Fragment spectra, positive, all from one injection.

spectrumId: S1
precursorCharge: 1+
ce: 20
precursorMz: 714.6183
57.034 0.097 <C3H5O+>
59.050 0.416 <C3H7O+>
71.081 0.716
71.086 1.000 <C5H11+>
101.060 0.163 <C5H9O2+>
117.091 0.250 <C6H13O2+>
143.016 0.313
175.133 0.127
202.803 0.095
225.208 0.102
422.288 0.107
436.792 0.106
441.323 0.192
519.329 0.105
628.664 0.109
Ion formula probably C47H81NNaO2+. Another ion of the same compound would help confirm this. (p = 0.52). Observed at 19.2 min.

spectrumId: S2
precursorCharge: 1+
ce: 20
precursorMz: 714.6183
59.050 1.000 <C3H7O+>
88.058 0.160
101.060 0.441 <C5H9O2+>
115.075 0.219 <C6H11O2+>
117.091 0.565 <C6H13O2+>
143.016 0.202
175.133 0.341
189.983 0.163
233.175 0.220
243.797 0.173
441.328 0.205
551.500 0.357
553.515 0.201
589.652 0.186
644.870 0.189
Ion formula probably C47H81NNaO2+. Another ion of the same compound would help confirm this. (p = 0.68). Observed at 19.0 min.

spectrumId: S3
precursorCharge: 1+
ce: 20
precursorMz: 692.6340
59.047 0.176
59.050 1.000 <C3H7O+>
73.029 0.783 <C3H5O2+>
87.045 0.371 <C4H7O2+>
89.060 0.340
117.091 0.597 <C6H13O2+>
133.086 0.576
175.133 0.376
177.113 0.313
277.216 0.397 <C18H29O2+>
279.343 0.184
310.691 0.191
551.498 0.336
Ion formula probably C47H82NO2+. A better scan would help confirm this. (p = 0.69). Observed at 19.0 min.

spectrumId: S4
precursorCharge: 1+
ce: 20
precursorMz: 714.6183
59.050 1.000 <C3H7O+>
90.958 0.200
101.060 0.316 <C5H9O2+>
117.091 0.453 <C6H13O2+>
143.016 0.603
175.132 0.352
197.775 0.187
198.934 0.193
227.839 0.197
269.994 0.187
294.278 0.231
441.319 0.220
525.475 0.203
551.504 0.333
Ion formula probably C47H81NNaO2+. Another ion of the same compound would help confirm this. (p = 0.68). Observed at 19.1 min.

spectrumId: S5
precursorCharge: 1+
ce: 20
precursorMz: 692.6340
59.050 1.000 <C3H7O+>
73.029 0.648 <C3H5O2+>
87.045 0.333 <C4H7O2+>
89.061 0.378
115.075 0.272 <C6H11O2+>
116.930 0.214
117.091 0.521 <C6H13O2+>
119.934 0.252
133.086 0.372
175.133 0.249
205.107 0.217
371.923 0.196
551.505 0.330
Ion formula probably C47H82NO2+. A better scan would help confirm this. (p = 0.69). Observed at 19.0 min.

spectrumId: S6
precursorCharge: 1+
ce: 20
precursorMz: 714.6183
57.035 0.369 <C3H5O+>
59.050 1.000 <C3H7O+>
101.061 0.387 <C5H9O2+>
115.076 0.320 <C6H11O2+>
117.091 0.876 <C6H13O2+>
143.017 0.305
175.133 0.300
178.881 0.357
185.082 0.251
283.106 0.281
283.263 0.481 <C18H35O2+>
329.171 0.300
481.167 0.250
Ion formula probably C47H81NNaO2+. Another ion of the same compound would help confirm this. (p = 0.52). Observed at 18.9 min.

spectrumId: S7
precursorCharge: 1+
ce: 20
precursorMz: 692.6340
59.050 0.700 <C3H7O+>
61.040 0.171
73.029 1.000 <C3H5O2+>
87.045 0.521 <C4H7O2+>
89.060 0.335
117.091 0.668 <C6H13O2+>
133.086 0.471
148.956 0.161
175.133 0.209
205.108 0.283
219.231 0.167
234.831 0.204
277.216 0.190 <C18H29O2+>
321.245 0.235
370.902 0.171
452.875 0.235
454.777 0.213
461.997 0.202
551.506 0.221
Ion formula probably C47H82NO2+. (p = 0.56). Observed at 19.1 min.

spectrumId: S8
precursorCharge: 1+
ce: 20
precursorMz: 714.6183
57.034 0.224 <C3H5O+>
59.050 1.000 <C3H7O+>
63.988 0.174
101.060 0.556 <C5H9O2+>
115.076 0.255 <C6H11O2+>
117.091 0.744 <C6H13O2+>
143.016 0.242
175.132 0.337
199.133 0.233
213.134 0.201
300.033 0.209
387.372 0.220
440.379 0.404
455.331 0.191
551.501 0.359
563.848 0.214
Ion formula probably C47H81NNaO2+. Another ion of the same compound would help confirm this. (p = 0.69). Observed at 19.0 min.

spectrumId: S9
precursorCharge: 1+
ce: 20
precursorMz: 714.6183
57.034 0.364 <C3H5O+>
59.050 1.000 <C3H7O+>
101.060 0.454 <C5H9O2+>
115.075 0.388 <C6H11O2+>
117.091 0.562 <C6H13O2+>
143.017 0.470
175.133 0.603
233.176 0.401
349.154 0.289
441.319 0.385
551.497 0.458
Ion formula probably C47H81NNaO2+. Another ion of the same compound would help confirm this. (p = 0.69). Observed at 19.1 min.

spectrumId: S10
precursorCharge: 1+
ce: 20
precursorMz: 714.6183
59.050 1.000 <C3H7O+>
59.984 0.244
72.069 0.284
97.066 0.267 <C6H9O+>
101.060 0.568 <C5H9O2+>
101.097 0.238 <C6H13O+>
115.076 0.528 <C6H11O2+>
117.092 0.719 <C6H13O2+>
143.016 0.349
155.931 0.262
175.132 0.343
270.166 0.266
314.819 0.298
356.059 0.295
356.343 0.257
371.867 0.283
551.508 0.445
649.200 0.333
684.506 0.337
Ion formula probably C47H81NNaO2+. Another ion of the same compound would help confirm this. (p = 0.68). Observed at 19.1 min.

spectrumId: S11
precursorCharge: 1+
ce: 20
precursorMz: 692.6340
54.916 0.285
59.050 1.000 <C3H7O+>
73.029 0.958 <C3H5O2+>
87.044 0.374 <C4H7O2+>
89.060 0.374
117.091 0.521 <C6H13O2+>
133.086 0.693
175.133 0.352
177.112 0.599
205.107 0.325
277.216 0.446 <C18H29O2+>
654.189 0.405
Likely formula C47H78O2 ([M+NH4]+, ion C47H82NO2+). (p = 0.73). Observed at 18.9 min.

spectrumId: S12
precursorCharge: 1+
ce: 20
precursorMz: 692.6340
59.050 1.000 <C3H7O+>
73.029 0.714 <C3H5O2+>
89.061 0.362
115.076 0.253 <C6H11O2+>
117.091 0.581 <C6H13O2+>
127.151 0.168
133.086 0.572
175.133 0.276
226.164 0.217
233.173 0.244
277.216 0.265 <C18H29O2+>
459.087 0.171
505.367 0.216
Ion formula probably C47H82NO2+. (p = 0.56). Observed at 19.1 min.
Chance of each structure for C47H78O2 [M+NH4]+: CCCCCC=CCC=CCC=CCCCCC(=O)OC1CCC2(C)C(=CCC3C2CCC2(C)C(C(C)CCC(CC)C(C)C)CCC32)C1 (0.06); CCCCCC=CCC=CCC=CCC=CCCCC(=O)OC1CCC2(C)C(CCC3C2CCC2(C)C(C(C)CCCC(C)C)CCC32)C1 (0.05); something else (0.89)

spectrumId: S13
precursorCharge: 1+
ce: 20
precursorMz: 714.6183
59.050 1.000 <C3H7O+>
87.933 0.197
101.060 0.322 <C5H9O2+>
117.091 0.492 <C6H13O2+>
175.133 0.483
233.175 0.302
412.189 0.219
532.835 0.253
540.230 0.219
Ion formula probably C47H81NNaO2+. Another ion of the same compound would help confirm this. (p = 0.67). Observed at 19.0 min.

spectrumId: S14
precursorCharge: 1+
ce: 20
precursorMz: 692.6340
53.944 0.205
59.050 1.000 <C3H7O+>
73.029 0.832 <C3H5O2+>
89.060 0.342
117.091 0.564 <C6H13O2+>
133.086 0.684
175.097 0.282
175.133 0.321
177.112 0.317
198.165 0.217
205.107 0.306
277.215 0.377 <C18H29O2+>
Ion formula probably C47H82NO2+. (p = 0.56). Observed at 19.1 min.
Chance of each structure for C47H78O2 [M+NH4]+: CCCCCC=CCC=CCC=CCCCCC(=O)OC1CCC2(C)C(=CCC3C2CCC2(C)C(C(C)CCC(CC)C(C)C)CCC32)C1 (0.06); CCCCCC=CCC=CCC=CCC=CCCCC(=O)OC1CCC2(C)C(CCC3C2CCC2(C)C(C(C)CCCC(C)C)CCC32)C1 (0.05); something else (0.89)

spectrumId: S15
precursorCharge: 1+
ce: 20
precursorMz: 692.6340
57.035 0.230 <C3H5O+>
59.050 1.000 <C3H7O+>
73.029 0.847 <C3H5O2+>
89.060 0.415
117.091 0.604 <C6H13O2+>
133.086 0.553
155.826 0.179
177.112 0.319
205.106 0.376
233.175 0.286
277.216 0.426 <C18H29O2+>
277.713 0.195
Ion formula probably C47H82NO2+. (p = 0.56). Observed at 19.0 min.
Chance of each structure for C47H78O2 [M+NH4]+: CCCCCC=CCC=CCC=CCCCCC(=O)OC1CCC2(C)C(=CCC3C2CCC2(C)C(C(C)CCC(CC)C(C)C)CCC32)C1 (0.06); CCCCCC=CCC=CCC=CCC=CCCCC(=O)OC1CCC2(C)C(CCC3C2CCC2(C)C(C(C)CCCC(C)C)CCC32)C1 (0.05); something else (0.89)

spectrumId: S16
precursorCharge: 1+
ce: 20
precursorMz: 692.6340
59.050 1.000 <C3H7O+>
67.891 0.222
73.029 0.770 <C3H5O2+>
82.020 0.269
87.045 0.327 <C4H7O2+>
89.060 0.476
96.920 0.271
115.075 0.361 <C6H11O2+>
117.091 0.245 <C6H13O2+>
133.087 0.537
276.329 0.249
277.215 0.328 <C18H29O2+>
Ion formula probably C47H82NO2+. (p = 0.56). Observed at 19.2 min.
Chance of each structure for C47H78O2 [M+NH4]+: CCCCCC=CCC=CCC=CCCCCC(=O)OC1CCC2(C)C(=CCC3C2CCC2(C)C(C(C)CCC(CC)C(C)C)CCC32)C1 (0.06); CCCCCC=CCC=CCC=CCC=CCCCC(=O)OC1CCC2(C)C(CCC3C2CCC2(C)C(C(C)CCCC(C)C)CCC32)C1 (0.05); something else (0.89)

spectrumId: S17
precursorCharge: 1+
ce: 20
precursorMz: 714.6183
59.050 1.000 <C3H7O+>
64.883 0.207
101.060 0.499 <C5H9O2+>
115.076 0.398 <C6H11O2+>
117.091 0.422 <C6H13O2+>
143.016 0.607
175.133 0.441
197.118 0.226
284.899 0.229
322.395 0.232
375.967 0.217
440.382 0.250
505.351 0.222
551.499 0.255
590.778 0.218
670.790 0.239
Ion formula probably C47H81NNaO2+. Another ion of the same compound would help confirm this. (p = 0.69). Observed at 19.2 min.

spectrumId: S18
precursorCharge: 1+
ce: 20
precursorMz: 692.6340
56.948 0.287
59.050 0.904 <C3H7O+>
73.029 0.916 <C3H5O2+>
87.045 0.535 <C4H7O2+>
89.060 0.642
115.075 0.277 <C6H11O2+>
117.091 1.000 <C6H13O2+>
131.070 0.343
133.087 0.324
175.133 0.578
177.113 0.409
205.107 0.423
277.214 0.320 <C18H29O2+>
357.973 0.281
393.858 0.282
420.954 0.297
598.964 0.268
644.735 0.287
Probably CE 20:3, C47H78O2, as [M+NH4]+. A better scan would help confirm this. (p = 0.71). Observed at 18.9 min.

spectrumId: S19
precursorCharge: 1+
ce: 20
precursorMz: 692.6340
57.071 0.407 <C4H9+>
59.050 0.981 <C3H7O+>
73.025 0.335
73.029 1.000 <C3H5O2+>
73.066 0.287 <C4H9O+>
87.045 0.476 <C4H7O2+>
89.061 0.708
117.091 0.748 <C6H13O2+>
133.086 0.622
177.111 0.401
277.217 0.453 <C18H29O2+>
305.705 0.315
330.011 0.282
456.161 0.329
465.268 0.343
Likely formula C47H78O2 ([M+NH4]+, ion C47H82NO2+). A better scan would help confirm this. (p = 0.76). Observed at 19.2 min.
Chance of each structure for C47H78O2 [M+NH4]+: CCCCCC=CCC=CCC=CCC=CCCCC(=O)OC1CCC2(C)C(CCC3C2CCC2(C)C(C(C)CCCC(C)C)CCC32)C1 (0.26); CCCCCC=CCC=CCC=CCCCCC(=O)OC1CCC2(C)C(=CCC3C2CCC2(C)C(C(C)CCC(CC)C(C)C)CCC32)C1 (0.04); CCC=CCC=CCC=CCCCCCCCCC(=O)OC1CCC2(C)C(=CCC3C2CCC2(C)C(C(C)CCC(C)C(C)C)CCC32)C1 (0.04); something else (0.66)

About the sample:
Source: Homo sapiens
MS platform: Thermo Q Exactive Plus Orbitrap
Study design: In-depth lipidomics of human subcutaneous and visceral white adipose tissue from lean and obese individuals, building a reference lipidome. Tissue pools by depot and phenotype were analysed with several chromatography and acquisition methods.
Clinical group: obese
Material: adipose tissue
Sample metadata: depot location: Subcutaneous
Data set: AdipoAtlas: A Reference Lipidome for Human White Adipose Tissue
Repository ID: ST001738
